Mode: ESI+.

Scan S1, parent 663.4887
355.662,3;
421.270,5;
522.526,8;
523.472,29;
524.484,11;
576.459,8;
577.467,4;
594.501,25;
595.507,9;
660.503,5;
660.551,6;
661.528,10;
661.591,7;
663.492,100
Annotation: Best ion formula, uncertain: C36H68N2NaO7+. This ion alone may not settle the call. It comes off at 773 s.

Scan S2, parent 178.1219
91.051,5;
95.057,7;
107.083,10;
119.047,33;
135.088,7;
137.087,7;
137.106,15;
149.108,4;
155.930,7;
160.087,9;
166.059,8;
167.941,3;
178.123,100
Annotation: Best ion formula, uncertain: C11H16NO+. A better scan would help confirm this. It comes off at 762 s.

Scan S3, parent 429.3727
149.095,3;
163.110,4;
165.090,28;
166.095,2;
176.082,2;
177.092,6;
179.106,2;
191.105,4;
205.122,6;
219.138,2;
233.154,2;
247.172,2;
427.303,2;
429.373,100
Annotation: Composition C29H49O2+; not identified further. A better scan would help confirm this. It comes off at 766 s.
Fragment ions: 429.373 C29H49O2+ precursor; 233.154 C15H21O2+ (C14H28 lost); 219.138 C14H19O2+; 205.122 C13H17O2+; 179.106 C11H15O2+; 165.090 C10H13O2+; 149.095 C10H13O+

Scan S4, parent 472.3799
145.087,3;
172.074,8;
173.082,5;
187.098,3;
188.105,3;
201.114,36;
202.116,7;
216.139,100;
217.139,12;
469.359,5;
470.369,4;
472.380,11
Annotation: Ion C30H50NO3+, likely [M+H]+ of C30H49NO3; structure open. It comes off at 767 s.
Fragment ions: 472.380 C30H50NO3+ precursor; 216.139 C14H18NO+; 201.114 C13H15NO+•; 172.074 C11H10NO+

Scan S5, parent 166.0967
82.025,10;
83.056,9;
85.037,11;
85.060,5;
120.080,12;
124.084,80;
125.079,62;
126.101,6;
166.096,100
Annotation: Best ion formula, uncertain: C8H12N3O+. A better scan would help confirm this. It comes off at 792 s.

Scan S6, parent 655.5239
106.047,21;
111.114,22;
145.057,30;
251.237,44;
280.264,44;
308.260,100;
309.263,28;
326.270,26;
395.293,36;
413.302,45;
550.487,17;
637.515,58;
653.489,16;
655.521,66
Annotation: Composition C37H71N2O7+; not identified further. A better scan would help confirm this. It comes off at 789 s.

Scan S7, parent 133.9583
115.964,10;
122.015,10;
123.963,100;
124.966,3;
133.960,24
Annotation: Reads as inorganic or metal-containing ion. A better scan would help confirm this. It comes off at 786 s.

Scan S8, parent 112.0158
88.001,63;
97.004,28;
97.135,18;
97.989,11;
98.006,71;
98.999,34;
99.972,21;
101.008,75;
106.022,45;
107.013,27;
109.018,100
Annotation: Best ion formula, uncertain: CH7NO3P+. Much of the strong signal is not assigned to this ion. It comes off at 760 s.

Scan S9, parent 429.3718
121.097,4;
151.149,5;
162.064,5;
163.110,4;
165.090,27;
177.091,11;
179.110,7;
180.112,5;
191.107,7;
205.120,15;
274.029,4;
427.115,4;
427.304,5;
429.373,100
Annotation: Composition C29H49O2+; not identified further. It comes off at 798 s.

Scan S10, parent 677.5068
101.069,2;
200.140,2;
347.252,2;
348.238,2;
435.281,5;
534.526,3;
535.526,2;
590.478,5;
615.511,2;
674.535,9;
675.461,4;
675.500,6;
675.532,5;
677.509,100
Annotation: Composition C37H70N2NaO7+; not identified further. This ion alone may not settle the call. It comes off at 793 s.

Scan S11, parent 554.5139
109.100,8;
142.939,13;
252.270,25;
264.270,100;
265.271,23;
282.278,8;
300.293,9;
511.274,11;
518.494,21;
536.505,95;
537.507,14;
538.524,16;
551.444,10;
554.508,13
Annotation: Composition C34H68NO4+; not identified further. A better scan would help confirm this. It comes off at 805 s.

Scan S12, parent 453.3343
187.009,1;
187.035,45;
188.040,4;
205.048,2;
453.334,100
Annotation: Best ion formula, uncertain: C28H46NaO3+. It comes off at 778 s.
Possible structures for C28H46O3 [M+Na]+ (probability): 11% Cc1c(O)cc2c(c1C=O)OC(C)(CCCC(C)CCCC(C)CCCC(C)C)CC2; 10% Cc1cc(O)c(C=O)c2c1OC(C)(CCCC(C)CCCC(C)CCCC(C)C)CC2; 6% CC(=O)c1c(O)ccc2c1OC(C)(CCCC(C)CCCC(C)CCCC(C)C)CC2; 4% CC(=O)c1cc2c(cc1O)OC(C)(CCCC(C)CCCC(C)CCCC(C)C)CC2; 69% not listed
Fragment ions: 453.334 C28H46NaO3+ precursor; 187.035 C9H8NaO3+

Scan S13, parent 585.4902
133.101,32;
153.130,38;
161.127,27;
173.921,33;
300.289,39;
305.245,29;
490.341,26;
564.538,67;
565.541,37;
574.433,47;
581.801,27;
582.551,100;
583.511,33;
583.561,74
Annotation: Best ion formula, uncertain: C38H65O4+. A better scan would help confirm this. It comes off at 803 s.

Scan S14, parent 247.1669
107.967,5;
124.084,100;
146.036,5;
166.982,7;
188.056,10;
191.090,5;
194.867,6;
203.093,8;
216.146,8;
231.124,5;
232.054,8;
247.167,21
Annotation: Best ion formula, uncertain: C12H19N6+. A better scan would help confirm this. Much of the strong signal is not assigned to this ion. It comes off at 761 s.

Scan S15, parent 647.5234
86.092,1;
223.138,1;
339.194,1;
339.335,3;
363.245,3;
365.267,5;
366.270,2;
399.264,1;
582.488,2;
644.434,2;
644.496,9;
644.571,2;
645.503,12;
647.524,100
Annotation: Best ion formula, uncertain: C40H71O6+. A better scan would help confirm this. It comes off at 771 s.

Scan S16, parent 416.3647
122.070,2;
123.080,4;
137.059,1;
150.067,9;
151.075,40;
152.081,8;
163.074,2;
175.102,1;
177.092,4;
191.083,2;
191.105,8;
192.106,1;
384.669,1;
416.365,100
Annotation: Small ions: 151.075 C9H11O2+, 122.070 C6H8N3+. Formula candidates: C24H51NO2P+ 0.14. It comes off at 796 s.

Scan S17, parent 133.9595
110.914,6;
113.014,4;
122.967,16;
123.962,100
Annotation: Reads as inorganic or metal-containing ion. A better scan would help confirm this. It comes off at 808 s.

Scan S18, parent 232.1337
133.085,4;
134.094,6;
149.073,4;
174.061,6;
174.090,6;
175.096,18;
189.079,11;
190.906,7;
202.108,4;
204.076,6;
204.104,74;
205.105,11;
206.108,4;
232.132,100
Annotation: Composition C14H18NO2+; not identified further. A better scan would help confirm this. It comes off at 794 s.

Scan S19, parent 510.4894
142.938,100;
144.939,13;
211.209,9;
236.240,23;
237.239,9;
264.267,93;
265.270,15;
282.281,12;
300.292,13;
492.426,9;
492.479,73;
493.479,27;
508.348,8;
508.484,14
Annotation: Composition C32H64NO3+; not identified further. It comes off at 785 s.

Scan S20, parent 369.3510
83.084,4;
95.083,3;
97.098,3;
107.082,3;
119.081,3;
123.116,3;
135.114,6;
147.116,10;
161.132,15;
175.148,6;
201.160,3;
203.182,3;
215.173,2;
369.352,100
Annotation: Composition C27H45+; not identified further. A better scan would help confirm this. It comes off at 799 s.
Fragment ions: 369.352 C27H45+ precursor; 175.148 C13H19+ (C14H26 lost); 161.132 C12H17+; 147.116 C11H15+; 123.116 C9H15+; 83.084 C6H11+

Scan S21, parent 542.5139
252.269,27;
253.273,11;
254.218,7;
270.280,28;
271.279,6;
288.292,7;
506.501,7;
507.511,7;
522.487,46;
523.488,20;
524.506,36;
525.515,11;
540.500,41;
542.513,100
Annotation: Composition C33H68NO4+; not identified further. A better scan would help confirm this. It comes off at 772 s.

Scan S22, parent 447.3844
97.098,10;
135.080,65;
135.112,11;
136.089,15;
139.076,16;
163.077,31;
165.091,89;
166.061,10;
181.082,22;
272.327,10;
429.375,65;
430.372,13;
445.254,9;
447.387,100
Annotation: Small ions: 139.076 C8H11O2+, 135.112 C5H15N2O2+, 135.080 C9H11O+. It comes off at 801 s.

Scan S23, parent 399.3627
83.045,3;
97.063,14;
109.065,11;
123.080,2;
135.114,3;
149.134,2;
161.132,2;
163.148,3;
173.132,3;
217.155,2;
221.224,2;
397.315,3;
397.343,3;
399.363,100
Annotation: Ion C28H47O+, likely [M+H]+ of C28H46O; structure open. It comes off at 801 s.

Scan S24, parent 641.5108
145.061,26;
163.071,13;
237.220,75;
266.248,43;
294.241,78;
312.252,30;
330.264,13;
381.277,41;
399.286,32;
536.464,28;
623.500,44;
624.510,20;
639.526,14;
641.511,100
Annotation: Ion C36H69N2O7+, likely [M+H]+ of C36H68N2O7; structure open. Likely class: Carboxylic acids and derivatives. It comes off at 777 s.
Possible structures for C36H68N2O7 [M+H]+ (probability): 14% Topostin D (D640), CCCCCCCCCCCCCC(CC(=O)NCC(=O)NC(CO)C(=O)O)OC(=O)CCCCCCCCCCCC(C)C; 14% CC(C)CCCCCCCCCCCC(=O)OC(CCCCCCCCCCC(C)C)CC(=O)NCC(=O)NC(CO)C(=O)O; 4% NAGlySer 15:0/16:0, CCCCCCCCCCCCCCC(=O)OC(CCCCCCCC)CCCCCCC(=O)NCC(=O)NC(CO)C(=O)O; 68% not listed
Fragment ions: 641.511 C36H69N2O7+ precursor; 623.500 C36H67N2O6+ (H2O lost); 536.464 C33H62NO4+ (C3H7NO3 lost); 399.286 C21H39N2O5+; 330.264 C18H36NO4+; 312.252 C18H34NO3+; 294.241 C18H32NO2+; 237.220 C16H29O+; 163.071 C5H11N2O4+; 145.061 C5H9N2O3+

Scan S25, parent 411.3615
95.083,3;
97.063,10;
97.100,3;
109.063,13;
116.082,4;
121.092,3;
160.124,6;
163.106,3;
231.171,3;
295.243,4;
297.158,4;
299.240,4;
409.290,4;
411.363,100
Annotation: Best ion formula, uncertain: C29H47O+. A better scan would help confirm this. It comes off at 785 s.

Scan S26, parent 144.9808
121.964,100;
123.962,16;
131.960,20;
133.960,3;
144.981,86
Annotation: Reads as inorganic or metal-containing ion. It comes off at 791 s.

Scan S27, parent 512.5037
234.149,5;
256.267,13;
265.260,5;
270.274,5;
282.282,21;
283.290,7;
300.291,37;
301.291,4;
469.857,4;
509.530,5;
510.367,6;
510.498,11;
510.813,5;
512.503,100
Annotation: Best ion formula, uncertain: C32H66NO3+. It comes off at 760 s.

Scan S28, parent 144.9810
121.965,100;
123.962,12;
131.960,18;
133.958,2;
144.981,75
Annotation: Reads as inorganic or metal-containing ion. It comes off at 762 s.

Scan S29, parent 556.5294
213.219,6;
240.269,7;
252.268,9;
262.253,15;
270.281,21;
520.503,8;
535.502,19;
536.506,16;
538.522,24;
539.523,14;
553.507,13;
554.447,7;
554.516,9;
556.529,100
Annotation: Ion C34H70NO4+, likely [M+H]+ of C34H69NO4; structure open. It comes off at 781 s.

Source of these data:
Sample origin: Mus musculus
Instrument: maXis
Study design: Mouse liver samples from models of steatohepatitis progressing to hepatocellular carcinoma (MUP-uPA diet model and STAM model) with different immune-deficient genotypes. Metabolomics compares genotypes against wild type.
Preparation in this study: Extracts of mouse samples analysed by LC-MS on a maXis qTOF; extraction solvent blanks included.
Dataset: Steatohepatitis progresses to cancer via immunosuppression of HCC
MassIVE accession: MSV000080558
